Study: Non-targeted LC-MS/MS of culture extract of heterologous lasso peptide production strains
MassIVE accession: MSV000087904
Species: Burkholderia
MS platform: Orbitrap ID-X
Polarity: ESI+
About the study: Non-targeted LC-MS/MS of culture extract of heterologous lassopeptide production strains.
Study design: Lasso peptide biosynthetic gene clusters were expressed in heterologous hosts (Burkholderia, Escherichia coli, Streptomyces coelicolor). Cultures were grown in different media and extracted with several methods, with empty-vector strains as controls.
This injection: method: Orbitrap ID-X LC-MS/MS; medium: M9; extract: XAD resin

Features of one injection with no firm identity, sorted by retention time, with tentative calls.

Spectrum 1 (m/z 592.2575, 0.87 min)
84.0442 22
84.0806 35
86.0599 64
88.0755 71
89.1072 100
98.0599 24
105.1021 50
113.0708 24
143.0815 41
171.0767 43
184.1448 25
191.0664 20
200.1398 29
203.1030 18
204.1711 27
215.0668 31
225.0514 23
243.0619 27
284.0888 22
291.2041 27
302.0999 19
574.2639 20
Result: Low-mass fragments fit 171.0767 C7H11N2O3+, 143.0815 C6H11N2O2+, 113.0708 C5H9N2O+, 105.1021 C4H13N2O+, 98.0599 C5H8NO+, 89.1072 C4H13N2+, 88.0755 C4H10NO+, 86.0599 C4H8NO+, 84.0806 C5H10N+, 84.0442 C4H6NO+. Commonly read as 84.0806 (lysine or pipecolate immonium), 84.0442 (glutamate or glutamine fragment), though other structures fit.

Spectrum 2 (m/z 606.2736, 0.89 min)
86.0598 33 C4H8NO+
89.1071 50 C4H13N2+
113.0707 16 C5H9N2O+
117.1020 15 C5H13N2O+
184.1444 12 C9H18N3O+
199.0714 17 C8H11N2O4+
209.0557 16 C9H9N2O4+
218.1137 11 C8H16N3O4+
227.0664 28 C9H11N2O5+
246.1087 12
247.1768 39 C10H23N4O3+
296.0881 27
313.1148 15 C12H17N4O6+
314.0987 11
331.1252 15 C12H19N4O7+
334.2090 41 C13H28N5O5+
454.1571 13 C20H26N2O10+•
472.1676 26 C18H26N5O10+
542.2571 12 C22H36N7O9+ (CH2O2 + H2O lost)
560.2679 100 C22H38N7O10+ (CH2O2 lost)
588.2632 73 C23H38N7O11+ (H2O lost)
606.2737 87 precursor
Result: Ion C23H40N7O12+, likely [M+H]+ of C23H39N7O12; structure open.
Possible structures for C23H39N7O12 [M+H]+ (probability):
NCCCCNC(=O)C(CCCN(O)C=O)NC(=O)C(CO)NC(=O)C(NC(=O)C(CCC=O)NC=O)C(O)C(=O)O (in silico) (0.14)
none of these (0.86)

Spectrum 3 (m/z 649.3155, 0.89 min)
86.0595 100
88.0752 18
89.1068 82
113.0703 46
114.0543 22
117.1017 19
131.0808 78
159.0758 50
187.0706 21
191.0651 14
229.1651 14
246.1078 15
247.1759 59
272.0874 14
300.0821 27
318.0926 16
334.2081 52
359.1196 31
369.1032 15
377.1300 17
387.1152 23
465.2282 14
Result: Low-mass fragments fit 117.1017 C5H13N2O+, 89.1068 C4H13N2+, 88.0752 C4H10NO+, 86.0595 C4H8NO+.

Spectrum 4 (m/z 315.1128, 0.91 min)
70.0650 2
70.9949 4
81.0446 11 C4H5N2+
85.0647 2
120.0807 2
122.0711 100 C6H8N3+
123.0790 4
131.0160 15 C5H7O2S+
137.0821 3
138.0661 7 C6H8N3O+
139.0977 36 C6H11N4+
140.0817 5 C6H10N3O+
167.0928 11 C7H11N4O+
179.0512 2
183.0586 2
192.0591 4 C9H10N3S+
210.0696 26 C9H12N3OS+
220.0779 8
233.0859 2
251.0961 27 C11H15N4OS+ (CH2O2 + H2O lost)
269.1069 4 C11H17N4O2S+ (CH2O2 lost)
315.1121 1 precursor
Result: Best ion formula, uncertain: C12H19N4O4S+.
Possible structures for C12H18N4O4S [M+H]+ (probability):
CC(=C(CCO)S(=O)O)N(C=O)Cc1cnc(C)nc1N (0.12)
none of these (0.88)

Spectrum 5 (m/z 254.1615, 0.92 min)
70.0651 27 C4H8N+
71.0491 1
88.0756 1
97.0759 6 C5H9N2+
98.0600 19 C5H8NO+
112.0868 2
122.0964 2
123.0792 2
125.0709 20 C6H9N2O+
166.1339 10 C9H16N3+ (C2H4N2O2 lost)
167.1180 39 C9H15N2O+ (C2H5N3O lost)
194.1288 44 C10H16N3O+ (CH4N2O lost)
195.1128 100 C10H15N2O2+ (CH5N3 lost)
212.1397 2
220.1082 2
237.1350 3
254.1612 25 precursor
Result: Tentatively Verpacamide A, NC(N)=NCCCC1NC(=O)C2CCCN2C1=O or a related isomer (C11H19N5O2, [M+H]+).
Possible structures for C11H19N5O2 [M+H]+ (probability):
Verpacamide A, NC(N)=NCCCC1NC(=O)C2CCCN2C1=O (0.59)
none of these (0.41)

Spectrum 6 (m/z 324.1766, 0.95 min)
60.0441 11 C2H6NO+
68.0492 17 C4H6N+
70.0649 22 C4H8N+
72.0805 39 C4H10N+
84.0441 12 C4H6NO+
85.0281 5 C4H5O2+
86.0598 16 C4H8NO+
98.0601 4 C5H8NO+
102.0546 7 C4H8NO2+
110.0598 5 C6H8NO+
113.0707 12 C5H9N2O+
114.0548 11 C5H8NO2+
115.0389 8 C5H7O3+
126.0551 4
131.0814 15 C5H11N2O2+
144.0654 12 C6H10NO3+
145.0971 13 C6H13N2O2+
159.0762 3
162.0760 22 C6H12NO4+
163.1077 100 C6H15N2O3+
187.1074 3
205.1192 5
Result: Ion C12H26N3O7+, likely [M+H]+ of C12H25N3O7; structure open.
Possible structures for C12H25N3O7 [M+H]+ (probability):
4-O-(6-Amino-6-deoxy-glucopyranosyl)-2-deoxy-streptamine, NCC1OC(OC2C(N)CC(N)C(O)C2O)C(O)C(O)C1O (0.27)
Paromamine, NC1CC(N)C(OC2OC(CO)C(O)C(O)C2N)C(O)C1O (0.21)
Tobramycin, fragment AB or degraded, NC1CC(N)C(OC2OC(CO)C(O)C(N)C2O)C(O)C1O (0.10)
none of these (0.42)

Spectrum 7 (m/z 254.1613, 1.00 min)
70.0651 16 C4H8N+
97.0760 2
98.0599 13 C5H8NO+
112.0868 1
122.0964 2
125.0708 16 C6H9N2O+
166.1336 2
167.1179 21 C9H15N2O+ (C2H5N3O lost)
194.1286 11 C10H16N3O+ (CH4N2O lost)
195.1126 100 C10H15N2O2+ (CH5N3 lost)
237.1344 2
254.1609 17 precursor
Result: Tentatively Verpacamide A, NC(N)=NCCCC1NC(=O)C2CCCN2C1=O or a related isomer (C11H19N5O2, [M+H]+). Class: Carboxylic acids and derivatives.
Possible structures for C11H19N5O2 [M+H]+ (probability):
Verpacamide A, NC(N)=NCCCC1NC(=O)C2CCCN2C1=O (0.60)
none of these (0.40)

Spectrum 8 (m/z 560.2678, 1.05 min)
86.0597 3
89.1071 11 C4H13N2+
113.0706 3
131.0813 9 C5H11N2O2+
159.0764 5 C6H11N2O3+
166.1341 3
167.1179 24 C9H15N2O+
184.1445 100 C9H18N3O+
191.0664 3
199.0715 4
209.0558 4
218.1138 8
227.0666 5
247.1763 4
271.1772 7
272.0885 4 C11H10N7O2+
296.0886 7 C13H10N7O2+
334.2094 4
402.1997 5
444.1731 6 C17H26N5O9+
542.2613 3
560.2695 25 precursor
Result: Best ion formula, uncertain: C22H38N7O10+.

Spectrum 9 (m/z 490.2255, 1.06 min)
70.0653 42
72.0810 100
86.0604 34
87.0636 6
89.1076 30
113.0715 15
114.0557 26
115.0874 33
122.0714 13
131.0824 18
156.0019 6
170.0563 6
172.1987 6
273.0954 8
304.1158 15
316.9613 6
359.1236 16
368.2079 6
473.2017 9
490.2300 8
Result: Low-mass fragments fit 170.0563 C6H8N3O3+, 122.0714 C6H8N3+, 89.1076 C4H13N2+, 86.0604 C4H8NO+, 72.0810 C4H10N+, 70.0653 C4H8N+. Commonly read as 70.0653 (proline immonium), though other structures fit.

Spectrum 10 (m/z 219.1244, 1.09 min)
59.0603 16 C2H7N2+
69.0446 14 C3H5N2+
70.0650 18 C4H8N+
81.0446 46 C4H5N2+
84.0807 16 C5H10N+
86.0963 15 C5H12N+
99.0552 38 C4H7N2O+
110.0601 17 C6H8NO+
110.0712 88 C5H8N3+
119.0602 16 C7H7N2+
122.0712 23 C6H8N3+ (C5H7NO lost)
123.0790 22 C6H9N3+•
127.0865 29 C6H11N2O+ (C5H4N2 lost)
133.0760 16
150.1025 14 C8H12N3+ (C3H3NO lost)
155.0815 100
160.0870 17 C9H10N3+ (C2H5NO lost)
161.0822 20 C8H9N4+ (C3H6O lost)
176.1057 44 C9H12N4+•
178.0977 20 C9H12N3O+ (C2H3N lost)
191.0929 16 C9H11N4O+ (C2H4 lost)
219.1243 41 precursor
Result: Best ion formula, uncertain: C11H15N4O+.

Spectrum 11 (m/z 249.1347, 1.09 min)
60.0444 42 C2H6NO+
68.0494 12 C4H6N+
69.0698 9 C5H9+
70.0651 100 C4H8N+
72.0807 78 C4H10N+
81.0447 26 C4H5N2+
84.0807 16 C5H10N+
86.0600 39 C4H8NO+
86.0964 39 C5H12N+
110.0712 45 C5H8N3+
114.0550 8 C5H8NO2+
122.0713 18 C6H8N3+
123.0791 14 C6H9N3+•
150.0550 19 C8H8NO2+ (C4H9N3 lost)
156.0768 9 C6H10N3O2+ (C6H7N lost)
165.0661 9 C8H9N2O2+ (C4H8N2 lost)
174.1028 13 C10H12N3+ (C2H5NO2 lost)
186.1028 8 C11H12N3+ (CH5NO2 lost)
203.1292 13 C11H15N4+ (CH2O2 lost)
219.1244 23 C11H15N4O+ (CH2O lost)
231.1245 26 C12H15N4O+ (H2O lost)
249.1348 42 precursor
Result: Best ion formula, uncertain: C12H17N4O2+. A better scan would help confirm this.

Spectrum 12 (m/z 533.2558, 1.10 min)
71.0491 9 C4H7O+
72.0807 100 C4H10N+
86.0600 16 C4H8NO+
89.1072 43 C4H13N2+
122.0712 18 C6H8N3+
171.0766 12 C7H11N2O3+
185.0929 8 C8H13N2O3+
201.0872 8 C8H13N2O4+
203.1034 16
204.1713 13 C9H22N3O2+
215.0668 26
225.0515 16
243.0624 13 C10H7N6O2+
266.0770 7 C11H12N3O5+
291.2041 14
294.0723 7
300.1203 7
311.0994 8
312.0848 9
329.1093 7 C12H17N4O7+
389.1693 14
533.2587 40 precursor
Result: Ion C21H37N6O10+, likely [M+H]+ of C21H36N6O10; structure open. Class: Carboxylic acids and derivatives. A better scan would help confirm this.
Possible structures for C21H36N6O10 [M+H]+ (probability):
CC(N)C(=O)NC(CCC(=O)NC(CCCC(N)C(=O)O)C(=O)NC(C)C(=O)NC(C)C(=O)O)C(=O)O (0.47)
none of these (0.53)

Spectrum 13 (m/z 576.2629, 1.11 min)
86.0597 81 C4H8NO+
89.1070 76 C4H13N2+
113.0705 34 C5H9N2O+
114.0545 11 C5H8NO2+
122.0710 10 C6H8N3+
131.0812 24 C5H11N2O2+
153.0655 8 C7H9N2O2+
184.1441 12 C9H18N3O+
200.1027 8 C8H14N3O3+
215.0661 34 C8H11N2O5+
218.1132 13 C8H16N3O4+
225.0505 29 C9H9N2O5+
229.1661 11 C10H21N4O2+
243.0613 22
246.1080 10 C9H16N3O5+
247.1766 35 C10H23N4O3+
266.0780 10 C12H8N7O+
294.0720 11 C12H12N3O6+
312.0838 12 C13H10N7O3+
329.1105 9 C14H19NO8+•
334.2085 40 C13H28N5O5+
576.2625 100 precursor
Result: Ion C22H38N7O11+, likely [M+H]+ of C22H37N7O11; structure open.

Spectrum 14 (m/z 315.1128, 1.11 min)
70.9950 4 C3H3S+
81.0447 12 C4H5N2+
85.0648 2
113.0598 1
122.0713 100 C6H8N3+
123.0791 4
131.0162 15 C5H7O2S+
137.0824 3
138.0663 7 C6H8N3O+
139.0979 35 C6H11N4+
140.0820 5 C6H10N3O+
167.0930 11 C7H11N4O+
179.0515 3
183.0590 2
192.0593 4 C9H10N3S+
210.0699 26 C9H12N3OS+
220.0783 9
221.0861 1
233.0861 2
251.0966 28 C11H15N4OS+ (CH2O2 + H2O lost)
269.1073 5 C11H17N4O2S+ (CH2O2 lost)
315.1129 2 precursor
Result: Best ion formula, uncertain: C12H19N4O4S+.
Possible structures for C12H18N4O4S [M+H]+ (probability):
CC(=C(CCO)S(=O)O)N(C=O)Cc1cnc(C)nc1N (0.12)
none of these (0.88)

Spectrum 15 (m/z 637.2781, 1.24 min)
86.0605 100 C4H8NO+
87.0638 14
88.0762 62 C4H10NO+
89.1078 41 C4H13N2+
105.1028 52 C4H13N2O+
113.0716 44 C5H9N2O+
114.0557 23 C5H8NO2+
131.0823 57 C5H11N2O2+
159.0776 38
173.0576 12 C7H5N6+
191.0673 18 C7H7N6O+
218.1151 13 C9H12N7+
247.1776 15
263.1237 14 C10H19N2O6+
263.1743 22 C15H23N2O2+
272.0901 29 C13H12N4O3+•
334.2105 15
350.2052 13
359.1241 24
377.1366 19
422.1429 11
481.2307 35
Result: Tentatively Malleobactin A, NCCCCNC(=O)C(CCCN(O)C=O)NC(=O)C(CO)NC(=O)C(NC(=O)C(CCC[N+](=O)[O-])NC=O)C(O)C(=O)O or a related isomer (C23H40N8O13, [M+H]+). Class: Carboxylic acids and derivatives. A better scan would help confirm this.
Possible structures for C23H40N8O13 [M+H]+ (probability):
Malleobactin A, NCCCCNC(=O)C(CCCN(O)C=O)NC(=O)C(CO)NC(=O)C(NC(=O)C(CCC[N+](=O)[O-])NC=O)C(O)C(=O)O (0.30)
none of these (0.70)

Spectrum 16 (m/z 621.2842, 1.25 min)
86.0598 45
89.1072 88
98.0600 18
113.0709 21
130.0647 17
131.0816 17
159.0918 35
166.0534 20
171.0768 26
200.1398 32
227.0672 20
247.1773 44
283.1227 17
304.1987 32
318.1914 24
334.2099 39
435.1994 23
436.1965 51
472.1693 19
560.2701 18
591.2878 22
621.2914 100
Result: Low-mass fragments fit 159.0918 C10H11N2+, 131.0816 C5H11N2O2+, 130.0647 C9H8N+, 113.0709 C5H9N2O+, 98.0600 C5H8NO+, 89.1072 C4H13N2+, 86.0598 C4H8NO+. Commonly read as 159.0918 (tryptophan immonium), 130.0647 (indole methylene), though other structures fit.

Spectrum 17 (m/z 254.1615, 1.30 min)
70.0651 12 C4H8N+
98.0600 9 C5H8NO+
122.0965 1
125.0710 13 C6H9N2O+
166.1340 2
167.1181 17 C9H15N2O+ (C2H5N3O lost)
194.1289 10 C10H16N3O+ (CH4N2O lost)
195.1129 100 C10H15N2O2+ (CH5N3 lost)
237.1350 2
254.1614 17 precursor
Result: Tentatively Verpacamide A, NC(N)=NCCCC1NC(=O)C2CCCN2C1=O or a related isomer (C11H19N5O2, [M+H]+). Class: Carboxylic acids and derivatives.
Possible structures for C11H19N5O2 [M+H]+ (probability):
Verpacamide A, NC(N)=NCCCC1NC(=O)C2CCCN2C1=O (0.60)
none of these (0.40)

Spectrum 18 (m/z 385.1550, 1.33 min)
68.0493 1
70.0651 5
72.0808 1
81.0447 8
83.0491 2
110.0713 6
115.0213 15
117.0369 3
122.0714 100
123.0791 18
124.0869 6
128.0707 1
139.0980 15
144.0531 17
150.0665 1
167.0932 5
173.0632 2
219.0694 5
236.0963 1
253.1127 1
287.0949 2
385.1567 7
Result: Low-mass fragments fit 139.0980 C6H11N4+, 124.0869 C6H10N3+, 122.0714 C6H8N3+, 110.0713 C5H8N3+, 81.0447 C4H5N2+.

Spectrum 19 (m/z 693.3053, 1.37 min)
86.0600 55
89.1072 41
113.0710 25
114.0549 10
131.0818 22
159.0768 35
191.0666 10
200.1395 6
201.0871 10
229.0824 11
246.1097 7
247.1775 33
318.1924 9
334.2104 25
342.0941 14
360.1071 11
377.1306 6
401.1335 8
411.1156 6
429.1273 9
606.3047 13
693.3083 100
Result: Low-mass fragments fit 159.0768 C6H11N2O3+, 131.0818 C5H11N2O2+, 114.0549 C5H8NO2+, 113.0710 C5H9N2O+, 89.1072 C4H13N2+, 86.0600 C4H8NO+.

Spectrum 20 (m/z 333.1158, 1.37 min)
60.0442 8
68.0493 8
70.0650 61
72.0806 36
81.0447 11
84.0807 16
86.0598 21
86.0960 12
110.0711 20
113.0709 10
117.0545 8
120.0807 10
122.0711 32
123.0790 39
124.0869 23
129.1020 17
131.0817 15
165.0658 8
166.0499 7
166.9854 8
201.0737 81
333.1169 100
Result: Losses from the precursor: C5H8O4 to 201.0737. Low-mass fragments fit 131.0817 C5H11N2O2+, 129.1020 C6H13N2O+, 124.0869 C6H10N3+, 122.0711 C6H8N3+, 120.0807 C8H10N+, 117.0545 C5H9O3+, 113.0709 C5H9N2O+, 110.0711 C5H8N3+, 86.0960 C5H12N+, 86.0598 C4H8NO+, 84.0807 C5H10N+, 81.0447 C4H5N2+, 72.0806 C4H10N+, 70.0650 C4H8N+, 68.0493 C4H6N+, 60.0442 C2H6NO+. Commonly read as 110.0711 (histidine immonium), 84.0807 (lysine or pipecolate immonium), 70.0650 (proline immonium), though other structures fit.

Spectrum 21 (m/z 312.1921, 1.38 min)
60.0444 8 C2H6NO+
68.0495 16 C4H6N+
69.0335 7 C4H5O+
70.0651 36 C4H8N+
71.0492 2
72.0808 73 C4H10N+
86.0601 100 C4H8NO+
87.0635 3
89.1074 13 C4H13N2+
98.0601 2
104.0343 3
113.0711 16 C5H9N2O+
114.0552 38 C5H8NO2+
116.0708 3
131.0818 49 C5H11N2O2+
132.0852 2
159.0770 5 C6H11N2O3+
169.1342 3
173.0563 2
191.0671 3
213.1244 7
247.1779 2
Result: Tentatively Val-pro-pro, CC(C)C(N)C(=O)N1CCCC1C(=O)N1CCCC1C(=O)O or a related isomer (C15H25N3O4, [M+H]+). Class: Polypeptides.
Possible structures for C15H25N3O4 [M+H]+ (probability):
Val-pro-pro, CC(C)C(N)C(=O)N1CCCC1C(=O)N1CCCC1C(=O)O (0.66)
none of these (0.34)

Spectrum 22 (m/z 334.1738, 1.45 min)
60.0441 19 C2H6NO+
68.0492 8 C4H6N+
70.0648 43 C4H8N+
72.0804 100 C4H10N+
74.0598 10 C3H8NO+
86.0597 23 C4H8NO+
89.1069 26 C4H13N2+
105.0654 10 C3H9N2O2+
113.0706 13 C5H9N2O+
114.0546 11 C5H8NO2+
116.0702 9 C5H10NO2+
122.0709 8 C6H8N3+
127.0864 11 C6H11N2O+
131.0812 12 C5H11N2O2+
138.0522 70 C5H9NNaO2+
140.0680 12 C5H11NNaO2+
191.0848 12
200.1028 9 C8H14N3O3+
219.1102 10 C10H16N2NaO2+
235.1058 14 C10H16N2NaO3+ (C5H9NO lost)
237.1211 70 C10H18N2NaO3+ (C5H7NO lost)
334.1736 27 precursor
Result: Tentatively Val-pro-pro, CC(C)C(N)C(=O)N1CCCC1C(=O)N1CCCC1C(=O)O or a related isomer (C15H25N3O4, [M+Na]+).
Possible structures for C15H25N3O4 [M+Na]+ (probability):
Val-pro-pro, CC(C)C(N)C(=O)N1CCCC1C(=O)N1CCCC1C(=O)O (0.59)
none of these (0.41)
